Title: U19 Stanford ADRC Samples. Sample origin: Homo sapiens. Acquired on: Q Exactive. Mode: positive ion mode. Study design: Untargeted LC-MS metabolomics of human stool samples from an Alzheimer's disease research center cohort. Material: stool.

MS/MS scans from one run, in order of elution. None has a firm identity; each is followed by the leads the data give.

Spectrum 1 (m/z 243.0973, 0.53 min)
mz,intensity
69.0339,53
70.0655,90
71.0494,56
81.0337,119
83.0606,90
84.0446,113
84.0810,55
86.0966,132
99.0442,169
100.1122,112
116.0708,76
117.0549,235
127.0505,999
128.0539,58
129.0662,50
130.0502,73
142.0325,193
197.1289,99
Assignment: [M+H]+ of C10H14N2O5, probably Thymidine, Cc1cn(C2CC(O)C(CO)O2)c(=O)[nH]c1=O. (p = 0.75).
Structure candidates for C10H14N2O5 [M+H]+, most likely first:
- 0.75 Thymidine, Cc1cn(C2CC(O)C(CO)O2)c(=O)[nH]c1=O
- 0.04 CC=C1C(=O)NC(=O)N1C1CC(O)C(CO)O1
- 0.21 something else
Peak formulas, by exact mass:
- m/z 69.0339 C4H5O+
- m/z 70.0655 C4H8N+
- m/z 71.0494 C4H7O+
- m/z 81.0337 C5H5O+
- m/z 83.0606 C4H7N2+
- m/z 84.0446 C4H6NO+
- m/z 84.0810 C5H10N+
- m/z 86.0966 C5H12N+
- m/z 99.0442 C5H7O2+
- m/z 116.0708 C5H10NO2+
- m/z 117.0549 C5H9O3+ from *C1CC(O)C(CO)O1
- m/z 127.0505 C5H7N2O2+ from *n1cc(C)c(=O)[nH]c1=O
- m/z 129.0662 C5H9N2O2+
- m/z 130.0502 C5H8NO3+

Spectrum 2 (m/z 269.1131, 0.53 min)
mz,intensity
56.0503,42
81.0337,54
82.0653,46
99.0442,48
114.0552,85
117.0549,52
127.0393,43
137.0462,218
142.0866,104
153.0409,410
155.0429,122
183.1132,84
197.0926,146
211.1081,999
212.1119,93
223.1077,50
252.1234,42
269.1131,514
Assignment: Likely formula C12H16N2O5 ([M+H]+, ion C12H17N2O5+). A better scan would help confirm this. (p = 0.82).
Peak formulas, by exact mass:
- m/z 56.0503 C3H6N+
- m/z 81.0337 C5H5O+
- m/z 82.0653 C5H8N+
- m/z 99.0442 C5H7O2+
- m/z 114.0552 C5H8NO2+
- m/z 117.0549 C5H9O3+
- m/z 127.0393 C6H7O3+
- m/z 142.0866 C7H12NO2+
- m/z 183.1132 C9H15N2O2+ (loss of C3H2O3)
- m/z 197.0926 C9H13N2O3+ (loss of C3H4O2)
- m/z 211.1081 C10H15N2O3+ (loss of C2H2O2)
- m/z 223.1077 C11H15N2O3+ (loss of CH2O2)
- m/z 269.1131 C12H17N2O5+ precursor

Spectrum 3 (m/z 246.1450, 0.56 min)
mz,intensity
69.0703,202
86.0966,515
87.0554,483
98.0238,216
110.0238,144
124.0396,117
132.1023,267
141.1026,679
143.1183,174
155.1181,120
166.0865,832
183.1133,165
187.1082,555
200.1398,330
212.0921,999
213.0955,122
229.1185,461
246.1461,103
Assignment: Likely formula C10H19N3O4 ([M+H]+, ion C10H20N3O4+). Class: Carboxylic acids and derivatives. (p = 0.98).
Structure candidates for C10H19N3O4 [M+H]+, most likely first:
- 0.18 Asparaginyl-Isoleucine, CCC(C)C(NC(=O)C(N)CC(N)=O)C(=O)O
- 0.04 Asn-Leu, CC(C)CC(NC(=O)C(N)CC(N)=O)C(=O)O
- 0.78 something else
Peak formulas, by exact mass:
- m/z 69.0703 C5H9+
- m/z 86.0966 C5H12N+
- m/z 87.0554 C3H7N2O+
- m/z 98.0238 C4H4NO2+
- m/z 110.0238 C5H4NO2+
- m/z 124.0396 C6H6NO2+
- m/z 132.1023 C6H14NO2+
- m/z 141.1026 C7H13N2O+
- m/z 143.1183 C7H15N2O+
- m/z 155.1181 C8H15N2O+ (loss of C2H5NO3)
- m/z 166.0865 C9H12NO2+ (loss of CH8N2O2)
- m/z 183.1133 C9H15N2O2+ (loss of CH5NO2)
- m/z 187.1082 C8H15N2O3+ (loss of C2H5NO)
- m/z 200.1398 C9H18N3O2+ (loss of CH2O2)
- m/z 229.1185 C10H17N2O4+ (loss of NH3)
- m/z 246.1461 C10H20N3O4+ precursor

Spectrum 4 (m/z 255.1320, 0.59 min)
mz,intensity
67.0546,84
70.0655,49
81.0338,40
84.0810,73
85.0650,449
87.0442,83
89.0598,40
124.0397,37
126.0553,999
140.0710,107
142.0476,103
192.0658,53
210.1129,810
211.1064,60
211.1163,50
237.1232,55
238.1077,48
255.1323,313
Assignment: Likely formula C10H20N2O4 ([M+Na]+, ion C10H20N2NaO4+). (p = 0.74).
Peak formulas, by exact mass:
- m/z 67.0546 C5H7+
- m/z 70.0655 C4H8N+
- m/z 84.0810 C5H10N+
- m/z 85.0650 C5H9O+
- m/z 87.0442 C4H7O2+
- m/z 89.0598 C4H9O2+
- m/z 126.0553 C6H8NO2+
- m/z 140.0710 C7H10NO2+
- m/z 142.0476 C4H9NNaO3+
- m/z 211.1064 C8H16N2NaO3+ (loss of C2H4O)
- m/z 255.1323 C10H20N2NaO4+ precursor

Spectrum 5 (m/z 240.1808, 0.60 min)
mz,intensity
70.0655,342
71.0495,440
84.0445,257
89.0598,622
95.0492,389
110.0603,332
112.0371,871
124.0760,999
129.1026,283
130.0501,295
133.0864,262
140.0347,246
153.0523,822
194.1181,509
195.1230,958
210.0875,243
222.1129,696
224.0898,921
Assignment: Ion formula C10H26NO5+; adduct and structure open. A better scan would help confirm this.

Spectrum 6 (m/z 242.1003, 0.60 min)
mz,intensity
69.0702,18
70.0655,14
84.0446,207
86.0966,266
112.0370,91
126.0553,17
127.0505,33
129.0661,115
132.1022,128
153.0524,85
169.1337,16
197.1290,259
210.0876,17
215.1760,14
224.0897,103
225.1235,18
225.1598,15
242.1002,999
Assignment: [M+Na]+ of C9H17NO5; best candidate, uncertain: pantothenic acid, CC(C)(CO)C(O)C(=O)NCCC(=O)O. (p = 0.60).
Structure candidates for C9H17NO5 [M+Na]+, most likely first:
- 0.60 pantothenic acid, CC(C)(CO)C(O)C(=O)NCCC(=O)O
- 0.40 something else
Peak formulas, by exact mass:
- m/z 69.0702 C5H9+
- m/z 70.0655 C4H8N+
- m/z 84.0446 C4H6NO+
- m/z 86.0966 C5H12N+
- m/z 112.0370 C3H7NNaO2+
- m/z 126.0553 C6H8NO2+
- m/z 132.1022 C6H14NO2+
- m/z 153.0524 C6H10NaO3+ (loss of C3H7NO2)
- m/z 224.0897 C9H15NNaO4+ (loss of H2O)
- m/z 242.1002 C9H17NNaO5+ precursor

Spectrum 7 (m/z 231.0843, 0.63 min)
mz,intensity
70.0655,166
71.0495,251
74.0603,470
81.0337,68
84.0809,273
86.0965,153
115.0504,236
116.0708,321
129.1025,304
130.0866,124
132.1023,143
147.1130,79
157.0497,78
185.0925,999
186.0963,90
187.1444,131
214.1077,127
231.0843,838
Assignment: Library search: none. Formula: undetermined. Small ions: 157.0497 C7H9O4+, 115.0504 C4H7N2O2+, 84.0809 C5H10N+, 81.0337 C5H5O+, 74.0603 C3H8NO+, 71.0495 C4H7O+, 70.0655 C4H8N+. Often a marker: 84.0809 (lysine or pipecolate immonium), 70.0655 (proline immonium); isomers are possible.

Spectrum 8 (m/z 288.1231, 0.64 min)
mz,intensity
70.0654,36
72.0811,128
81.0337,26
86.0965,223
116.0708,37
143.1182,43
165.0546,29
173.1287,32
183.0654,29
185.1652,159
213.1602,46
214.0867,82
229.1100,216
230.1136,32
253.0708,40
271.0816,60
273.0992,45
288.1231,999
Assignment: Tentative composition C16H18NO4+. (p = 0.59).
Peak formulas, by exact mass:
- m/z 70.0654 C4H8N+
- m/z 72.0811 C4H10N+
- m/z 81.0337 C5H5O+
- m/z 86.0965 C5H12N+
- m/z 116.0708 C5H10NO2+
- m/z 165.0546 C9H9O3+
- m/z 183.0654 C9H11O4+
- m/z 214.0867 C13H12NO2+ (loss of C3H6O2)
- m/z 229.1100 C14H15NO2+•
- m/z 273.0992 C15H15NO4+•
- m/z 288.1231 C16H18NO4+ precursor
